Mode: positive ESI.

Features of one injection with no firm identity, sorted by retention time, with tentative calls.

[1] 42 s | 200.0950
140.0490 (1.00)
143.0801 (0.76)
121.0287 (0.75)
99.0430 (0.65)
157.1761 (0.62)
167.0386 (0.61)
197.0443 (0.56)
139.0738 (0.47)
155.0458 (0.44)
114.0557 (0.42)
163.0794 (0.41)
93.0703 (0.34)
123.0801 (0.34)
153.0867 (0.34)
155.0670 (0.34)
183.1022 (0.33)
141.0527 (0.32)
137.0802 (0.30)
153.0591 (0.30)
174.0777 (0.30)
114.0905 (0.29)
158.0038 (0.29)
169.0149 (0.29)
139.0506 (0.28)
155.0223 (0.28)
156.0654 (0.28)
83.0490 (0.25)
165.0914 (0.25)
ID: By mass alone: 123.0801 C8H11O+, 93.0703 C7H9+. No confident formula. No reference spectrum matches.

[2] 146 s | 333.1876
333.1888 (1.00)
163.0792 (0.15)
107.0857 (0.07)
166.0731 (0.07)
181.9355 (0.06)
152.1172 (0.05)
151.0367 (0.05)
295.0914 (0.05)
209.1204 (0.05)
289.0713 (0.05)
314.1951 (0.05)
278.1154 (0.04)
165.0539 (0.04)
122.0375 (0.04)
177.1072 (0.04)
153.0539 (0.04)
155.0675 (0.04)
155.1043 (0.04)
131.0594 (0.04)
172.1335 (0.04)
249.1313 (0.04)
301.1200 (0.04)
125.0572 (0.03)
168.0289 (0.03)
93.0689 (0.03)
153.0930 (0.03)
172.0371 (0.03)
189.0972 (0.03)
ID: By mass alone: 152.1172 C8H14N3+, 107.0857 C8H11+. No confident formula. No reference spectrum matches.

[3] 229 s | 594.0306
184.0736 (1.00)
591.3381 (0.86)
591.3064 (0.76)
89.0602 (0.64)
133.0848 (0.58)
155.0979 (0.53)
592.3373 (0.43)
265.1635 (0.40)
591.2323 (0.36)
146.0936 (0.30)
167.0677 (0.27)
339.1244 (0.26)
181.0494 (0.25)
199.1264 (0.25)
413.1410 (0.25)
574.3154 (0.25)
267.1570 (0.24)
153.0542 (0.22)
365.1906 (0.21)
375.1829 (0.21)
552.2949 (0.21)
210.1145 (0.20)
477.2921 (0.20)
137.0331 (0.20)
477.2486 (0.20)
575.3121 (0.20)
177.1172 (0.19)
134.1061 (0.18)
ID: By mass alone: 153.0542 C8H9O3+, 89.0602 C4H9O2+. No confident formula. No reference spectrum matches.

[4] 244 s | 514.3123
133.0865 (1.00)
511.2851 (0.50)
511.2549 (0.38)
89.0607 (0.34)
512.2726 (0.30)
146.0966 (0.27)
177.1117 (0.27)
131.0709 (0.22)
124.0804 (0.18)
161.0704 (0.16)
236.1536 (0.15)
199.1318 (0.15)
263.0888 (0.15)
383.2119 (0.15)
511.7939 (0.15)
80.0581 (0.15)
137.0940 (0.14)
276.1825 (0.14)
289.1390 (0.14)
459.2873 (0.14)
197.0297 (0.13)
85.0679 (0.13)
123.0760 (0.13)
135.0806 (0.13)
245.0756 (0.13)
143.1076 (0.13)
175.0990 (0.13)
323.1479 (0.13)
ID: By mass alone: 146.0966 C10H12N+, 135.0806 C9H11O+. No confident formula. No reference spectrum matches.

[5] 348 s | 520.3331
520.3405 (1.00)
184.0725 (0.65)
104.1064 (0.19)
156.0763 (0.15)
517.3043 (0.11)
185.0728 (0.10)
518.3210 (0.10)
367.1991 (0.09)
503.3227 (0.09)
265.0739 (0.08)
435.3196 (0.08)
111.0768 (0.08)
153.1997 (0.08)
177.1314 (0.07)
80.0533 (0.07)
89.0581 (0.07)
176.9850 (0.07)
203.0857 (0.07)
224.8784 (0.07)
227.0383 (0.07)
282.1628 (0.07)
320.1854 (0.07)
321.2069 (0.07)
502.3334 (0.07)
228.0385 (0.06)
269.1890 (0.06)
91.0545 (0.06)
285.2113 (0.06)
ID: By mass alone: 156.0763 C6H10N3O2+, 104.1064 C5H14NO+, 91.0545 C7H7+. No confident formula. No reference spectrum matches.
